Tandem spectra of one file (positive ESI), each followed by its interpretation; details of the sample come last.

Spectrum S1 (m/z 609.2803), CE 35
[448.1702,100];[397.2407,95];[398.2412,26];[577.2909,25];[449.2228,23] <C30H29N2O2+>;[395.2460,20];[195.0347,18];[436.1606,15] <C21H26NO9+>
[365.1698,14] <C18H25N2O6+>;[368.2156,12]
Interpretation: Likely Reserpine, COC(=O)C1C2CC3c4[nH]c5cc(OC)ccc5c4CCN3CC2CC(OC(=O)c2cc(OC)c(OC)c(OC)c2)C1OC or a close isomer (C33H40N2O9, [M+H]+). This scan alone may not settle the call. RT 43.3 min.
Candidates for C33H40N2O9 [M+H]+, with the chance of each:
  Reserpine, COC(=O)C1C2CC3c4[nH]c5cc(OC)ccc5c4CCN3CC2CC(OC(=O)c2cc(OC)c(OC)c(OC)c2)C1OC 40%
  Methoserpidine, COC(=O)C1C2CC3c4[nH]c5ccc(OC)cc5c4CCN3CC2CC(OC(=O)c2cc(OC)c(OC)c(OC)c2)C1OC 14%
  not listed 46%

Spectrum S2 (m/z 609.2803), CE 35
[397.2090,100];[448.2018,92];[577.3211,23];[398.2951,22];[449.2872,19];[195.0862,16] <C7H15O6+>;[395.2721,15];[365.2064,13] <C19H29N2O5+>
[368.3333,12];[436.2712,11]
Interpretation: [M+H]+ of C33H40N2O9; a weak lead is Reserpine, COC(=O)C1C2CC3c4[nH]c5cc(OC)ccc5c4CCN3CC2CC(OC(=O)c2cc(OC)c(OC)c(OC)c2)C1OC or something close to it. RT 43.2 min.
Candidates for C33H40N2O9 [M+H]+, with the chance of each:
  Reserpine, COC(=O)C1C2CC3c4[nH]c5cc(OC)ccc5c4CCN3CC2CC(OC(=O)c2cc(OC)c(OC)c(OC)c2)C1OC 32%
  Methoserpidine, COC(=O)C1C2CC3c4[nH]c5ccc(OC)cc5c4CCN3CC2CC(OC(=O)c2cc(OC)c(OC)c(OC)c2)C1OC 16%
  not listed 52%

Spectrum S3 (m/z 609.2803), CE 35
[397.2205,100];[448.2079,92];[577.2240,24];[449.1846,23];[398.2150,23];[195.0728,19];[365.1864,14];[436.1435,14]
[395.2446,14];[368.2007,11] <C26H26NO+>
Interpretation: Likely Reserpine, COC(=O)C1C2CC3c4[nH]c5cc(OC)ccc5c4CCN3CC2CC(OC(=O)c2cc(OC)c(OC)c(OC)c2)C1OC or a close isomer (C33H40N2O9, [M+H]+). This scan alone may not settle the call. RT 43.2 min.
Candidates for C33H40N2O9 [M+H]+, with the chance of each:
  Reserpine, COC(=O)C1C2CC3c4[nH]c5cc(OC)ccc5c4CCN3CC2CC(OC(=O)c2cc(OC)c(OC)c(OC)c2)C1OC 40%
  Methoserpidine, COC(=O)C1C2CC3c4[nH]c5ccc(OC)cc5c4CCN3CC2CC(OC(=O)c2cc(OC)c(OC)c(OC)c2)C1OC 17%
  not listed 43%

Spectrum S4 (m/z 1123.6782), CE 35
[1065.5996,100] <C56H82N8NaO11+ (loss of C4H10)>;[1105.6138,24];[994.5820,7];[1037.5605,4] <C54H78N8NaO11+ (loss of C6H14)>;[1095.6816,4];[863.4919,2]
Interpretation: [M+Na]+ of C60H92N8O11; a weak lead is Aureobasidin A, CCC(C)C1NC(=O)C2CCCN2C(=O)C(Cc2ccccc2)N(C)C(=O)C(Cc2ccccc2)NC(=O)C(C(C)C)N(C)C(=O)C(C(C)CC)OC(=O)C(C(C)(C)O)N(C)C(=O)C(CC(C)C)NC(=O)C(C(C)C)N(C)C1=O or something close to it. This scan alone may not settle the call. RT 43.3 min.
Candidates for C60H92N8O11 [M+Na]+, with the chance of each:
  Aureobasidin A, CCC(C)C1NC(=O)C2CCCN2C(=O)C(Cc2ccccc2)N(C)C(=O)C(Cc2ccccc2)NC(=O)C(C(C)C)N(C)C(=O)C(C(C)CC)OC(=O)C(C(C)(C)O)N(C)C(=O)C(CC(C)C)NC(=O)C(C(C)C)N(C)C1=O 14%
  not listed 86%

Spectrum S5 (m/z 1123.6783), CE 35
[1065.6042,100] <C56H82N8NaO11+ (loss of C4H10)>;[1105.6260,23];[994.5625,7];[1037.6290,5];[1095.5837,3];[863.5343,2]
Interpretation: [M+Na]+ of C60H92N8O11; a weak lead is Aureobasidin A, CCC(C)C1NC(=O)C2CCCN2C(=O)C(Cc2ccccc2)N(C)C(=O)C(Cc2ccccc2)NC(=O)C(C(C)C)N(C)C(=O)C(C(C)CC)OC(=O)C(C(C)(C)O)N(C)C(=O)C(CC(C)C)NC(=O)C(C(C)C)N(C)C1=O or something close to it. This scan alone may not settle the call. RT 43.3 min.
Candidates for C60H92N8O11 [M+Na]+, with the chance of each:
  Aureobasidin A, CCC(C)C1NC(=O)C2CCCN2C(=O)C(Cc2ccccc2)N(C)C(=O)C(Cc2ccccc2)NC(=O)C(C(C)C)N(C)C(=O)C(C(C)CC)OC(=O)C(C(C)(C)O)N(C)C(=O)C(CC(C)C)NC(=O)C(C(C)C)N(C)C1=O 14%
  not listed 86%

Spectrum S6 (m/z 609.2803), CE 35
[397.1992,100];[448.2132,98] <C27H30NO5+>;[398.2486,25] <C28H32NO+>;[577.2548,22] <C32H37N2O8+ (loss of CH4O)>;[449.3364,21];[195.0285,19] <C9H7O5+>;[395.2379,16];[436.1239,14]
[365.1699,14] <C18H25N2O6+>;[368.2346,10]
Interpretation: [M+H]+ of C33H40N2O9; best candidate, uncertain: Reserpine, COC(=O)C1C2CC3c4[nH]c5cc(OC)ccc5c4CCN3CC2CC(OC(=O)c2cc(OC)c(OC)c(OC)c2)C1OC. This scan alone may not settle the call. RT 43.3 min.
Candidates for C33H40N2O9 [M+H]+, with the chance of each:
  Reserpine, COC(=O)C1C2CC3c4[nH]c5cc(OC)ccc5c4CCN3CC2CC(OC(=O)c2cc(OC)c(OC)c(OC)c2)C1OC 50%
  Methoserpidine, COC(=O)C1C2CC3c4[nH]c5ccc(OC)cc5c4CCN3CC2CC(OC(=O)c2cc(OC)c(OC)c(OC)c2)C1OC 14%
  not listed 36%

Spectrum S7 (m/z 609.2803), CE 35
[397.2908,100] <C30H37+>;[448.2857,96] <C29H38NO3+>;[577.3094,26];[398.2507,21];[195.1132,18] <C10H15N2O2+>;[449.2782,17] <C28H37N2O3+>;[395.2505,17];[365.2106,12]
[436.1101,12];[368.1977,10]
Interpretation: Likely Reserpine, COC(=O)C1C2CC3c4[nH]c5cc(OC)ccc5c4CCN3CC2CC(OC(=O)c2cc(OC)c(OC)c(OC)c2)C1OC or a close isomer (C33H40N2O9, [M+H]+). This scan alone may not settle the call. RT 43.1 min.
Candidates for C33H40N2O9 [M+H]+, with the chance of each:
  Reserpine, COC(=O)C1C2CC3c4[nH]c5cc(OC)ccc5c4CCN3CC2CC(OC(=O)c2cc(OC)c(OC)c(OC)c2)C1OC 41%
  Methoserpidine, COC(=O)C1C2CC3c4[nH]c5ccc(OC)cc5c4CCN3CC2CC(OC(=O)c2cc(OC)c(OC)c(OC)c2)C1OC 18%
  not listed 41%

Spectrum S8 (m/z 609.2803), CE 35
[397.2192,100];[448.2286,94];[577.2979,25];[398.2941,22];[449.2959,21];[195.1010,18] <C11H15O3+>;[395.2717,14];[365.2192,13]
[436.1219,12];[368.1855,11] <C22H26NO4+>
Interpretation: Tentative composition C33H41N2O9+. RT 43.1 min.

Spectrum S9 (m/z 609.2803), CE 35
[448.2617,100] <C32H34NO+>;[397.2231,95] <C21H33O7+>;[577.2484,22];[398.2108,22] <C27H28NO2+>;[449.3741,17];[195.0858,16] <C7H15O6+>;[395.2892,14];[365.1759,14] <C23H25O4+>
[368.1821,11];[436.1946,10] <C22H30NO8+>
Interpretation: [M+H]+ of C33H40N2O9; best candidate, uncertain: Reserpine, COC(=O)C1C2CC3c4[nH]c5cc(OC)ccc5c4CCN3CC2CC(OC(=O)c2cc(OC)c(OC)c(OC)c2)C1OC. This scan alone may not settle the call. RT 43.3 min.
Candidates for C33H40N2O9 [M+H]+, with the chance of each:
  Reserpine, COC(=O)C1C2CC3c4[nH]c5cc(OC)ccc5c4CCN3CC2CC(OC(=O)c2cc(OC)c(OC)c(OC)c2)C1OC 55%
  Methoserpidine, COC(=O)C1C2CC3c4[nH]c5ccc(OC)cc5c4CCN3CC2CC(OC(=O)c2cc(OC)c(OC)c(OC)c2)C1OC 22%
  not listed 23%

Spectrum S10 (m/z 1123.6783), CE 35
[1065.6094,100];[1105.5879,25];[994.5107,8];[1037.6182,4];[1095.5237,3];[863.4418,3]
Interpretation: [M+Na]+ of C60H92N8O11; a weak lead is Aureobasidin A, CCC(C)C1NC(=O)C2CCCN2C(=O)C(Cc2ccccc2)N(C)C(=O)C(Cc2ccccc2)NC(=O)C(C(C)C)N(C)C(=O)C(C(C)CC)OC(=O)C(C(C)(C)O)N(C)C(=O)C(CC(C)C)NC(=O)C(C(C)C)N(C)C1=O or something close to it. This scan alone may not settle the call. RT 43.3 min.
Candidates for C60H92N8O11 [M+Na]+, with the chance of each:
  Aureobasidin A, CCC(C)C1NC(=O)C2CCCN2C(=O)C(Cc2ccccc2)N(C)C(=O)C(Cc2ccccc2)NC(=O)C(C(C)C)N(C)C(=O)C(C(C)CC)OC(=O)C(C(C)(C)O)N(C)C(=O)C(CC(C)C)NC(=O)C(C(C)C)N(C)C1=O 14%
  not listed 86%

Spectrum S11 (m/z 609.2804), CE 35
[397.1860,100] <C20H29O8+>;[448.1689,89];[449.3176,23];[577.2671,22];[398.2709,21] <C25H36NO3+>;[395.3020,19];[195.0816,16] <C14H11O+>;[365.2749,13]
[368.2041,10];[436.2301,9]
Interpretation: [M+H]+ of C33H40N2O9; best candidate, uncertain: Reserpine, COC(=O)C1C2CC3c4[nH]c5cc(OC)ccc5c4CCN3CC2CC(OC(=O)c2cc(OC)c(OC)c(OC)c2)C1OC. This scan alone may not settle the call. RT 43.2 min.
Candidates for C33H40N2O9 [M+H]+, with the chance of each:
  Reserpine, COC(=O)C1C2CC3c4[nH]c5cc(OC)ccc5c4CCN3CC2CC(OC(=O)c2cc(OC)c(OC)c(OC)c2)C1OC 57%
  Methoserpidine, COC(=O)C1C2CC3c4[nH]c5ccc(OC)cc5c4CCN3CC2CC(OC(=O)c2cc(OC)c(OC)c(OC)c2)C1OC 20%
  not listed 23%

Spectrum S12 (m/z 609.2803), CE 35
[397.2046,100];[448.2285,89];[449.1982,22] <C27H29O6+>;[398.3220,21];[577.2379,21];[395.2411,17];[195.0958,17] <C6H15N2O5+>;[365.1748,13] <C23H25O4+>
[368.1882,12];[436.1450,11]
Interpretation: [M+H]+ of C33H40N2O9; best candidate, uncertain: Reserpine, COC(=O)C1C2CC3c4[nH]c5cc(OC)ccc5c4CCN3CC2CC(OC(=O)c2cc(OC)c(OC)c(OC)c2)C1OC. RT 43.1 min.
Candidates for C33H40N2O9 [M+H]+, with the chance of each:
  Reserpine, COC(=O)C1C2CC3c4[nH]c5cc(OC)ccc5c4CCN3CC2CC(OC(=O)c2cc(OC)c(OC)c(OC)c2)C1OC 56%
  Methoserpidine, COC(=O)C1C2CC3c4[nH]c5ccc(OC)cc5c4CCN3CC2CC(OC(=O)c2cc(OC)c(OC)c(OC)c2)C1OC 6%
  not listed 38%

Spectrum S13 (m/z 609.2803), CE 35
[397.2868,100];[448.2163,95];[577.2806,24];[449.2714,21];[398.3085,21];[195.0681,18];[395.2010,15];[436.1133,14]
[365.1998,13] <C26H25N2+>;[368.2265,11]
Interpretation: [M+H]+ of C33H40N2O9; best candidate, uncertain: Reserpine, COC(=O)C1C2CC3c4[nH]c5cc(OC)ccc5c4CCN3CC2CC(OC(=O)c2cc(OC)c(OC)c(OC)c2)C1OC. This scan alone may not settle the call. RT 43.2 min.
Candidates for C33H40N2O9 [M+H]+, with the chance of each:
  Reserpine, COC(=O)C1C2CC3c4[nH]c5cc(OC)ccc5c4CCN3CC2CC(OC(=O)c2cc(OC)c(OC)c(OC)c2)C1OC 57%
  Methoserpidine, COC(=O)C1C2CC3c4[nH]c5ccc(OC)cc5c4CCN3CC2CC(OC(=O)c2cc(OC)c(OC)c(OC)c2)C1OC 9%
  not listed 34%

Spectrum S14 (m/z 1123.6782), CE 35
[1065.5916,100] <C56H82N8NaO11+ (loss of C4H10)>;[1105.6233,23];[994.4907,8];[1037.6332,4];[1095.5874,3];[863.4652,3];[1066.5713,2]
Interpretation: [M+Na]+ of C60H92N8O11; a weak lead is Aureobasidin A, CCC(C)C1NC(=O)C2CCCN2C(=O)C(Cc2ccccc2)N(C)C(=O)C(Cc2ccccc2)NC(=O)C(C(C)C)N(C)C(=O)C(C(C)CC)OC(=O)C(C(C)(C)O)N(C)C(=O)C(CC(C)C)NC(=O)C(C(C)C)N(C)C1=O or something close to it. This scan alone may not settle the call. RT 43.3 min.
Candidates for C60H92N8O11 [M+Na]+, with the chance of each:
  Aureobasidin A, CCC(C)C1NC(=O)C2CCCN2C(=O)C(Cc2ccccc2)N(C)C(=O)C(Cc2ccccc2)NC(=O)C(C(C)C)N(C)C(=O)C(C(C)CC)OC(=O)C(C(C)(C)O)N(C)C(=O)C(CC(C)C)NC(=O)C(C(C)C)N(C)C1=O 14%
  not listed 86%

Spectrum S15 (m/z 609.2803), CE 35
[397.1971,100];[448.2242,92];[449.2784,23] <C28H37N2O3+>;[577.2990,21];[398.2653,21];[395.2842,19];[195.1241,17] <C8H19O5+>;[365.2320,16] <C21H33O5+>
[436.1382,12] <C24H22NO7+>;[368.2297,11]
Interpretation: [M+H]+ of C33H40N2O9; best candidate, uncertain: Reserpine, COC(=O)C1C2CC3c4[nH]c5cc(OC)ccc5c4CCN3CC2CC(OC(=O)c2cc(OC)c(OC)c(OC)c2)C1OC. This scan alone may not settle the call. RT 43.1 min.
Candidates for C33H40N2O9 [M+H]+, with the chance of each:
  Reserpine, COC(=O)C1C2CC3c4[nH]c5cc(OC)ccc5c4CCN3CC2CC(OC(=O)c2cc(OC)c(OC)c(OC)c2)C1OC 51%
  Methoserpidine, COC(=O)C1C2CC3c4[nH]c5ccc(OC)cc5c4CCN3CC2CC(OC(=O)c2cc(OC)c(OC)c(OC)c2)C1OC 19%
  not listed 30%

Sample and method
Organism listed for the study: Cucurbita maxima
MS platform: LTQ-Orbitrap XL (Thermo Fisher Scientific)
Sample: tissue: fruit; treatment: raw; organism: Cucurbita maxima; isolate: KDRI2022_SE67_CM0001
Title: LC-MS analysis of boiled squash
Accession: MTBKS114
